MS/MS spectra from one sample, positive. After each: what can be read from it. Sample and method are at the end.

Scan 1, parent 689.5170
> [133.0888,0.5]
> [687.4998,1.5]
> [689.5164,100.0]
Tentative composition C38H74O8P+. A better scan would help confirm this. Elutes at 670 s.

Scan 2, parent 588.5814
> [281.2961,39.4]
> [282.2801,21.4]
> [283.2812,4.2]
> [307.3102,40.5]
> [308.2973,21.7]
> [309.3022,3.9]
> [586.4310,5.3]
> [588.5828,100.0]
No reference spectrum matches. Formula candidates: C38H74N3O+, score 0.15. Elutes at 669 s.

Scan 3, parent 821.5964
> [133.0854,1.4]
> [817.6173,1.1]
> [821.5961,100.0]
Ion C42H86NaO13+, likely [M+Na]+ of C42H86O13; structure open. A better scan would help confirm this. Elutes at 663 s.
Possible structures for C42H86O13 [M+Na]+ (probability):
- CCCCCCCCCCCCCCCCCCOCCOCCOCCOCCOCCOCCOCCOCCOCCOCCOCCOCCO: 0.34
- CCCCCCCCCCCCOCC(C)OCC(C)OCC(C)OCC(C)OCC(C)OCC(C)OCCOCCOCCOCCOCCOCCO: 0.07
- something else: 0.59

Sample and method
Source given for the study: Homo sapiens
Instrument: maXis
Preparation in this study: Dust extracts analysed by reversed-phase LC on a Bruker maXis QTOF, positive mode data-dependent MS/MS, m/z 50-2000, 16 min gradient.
Health: no asthma
Material: child mattress dust
Title: Mattress Dust
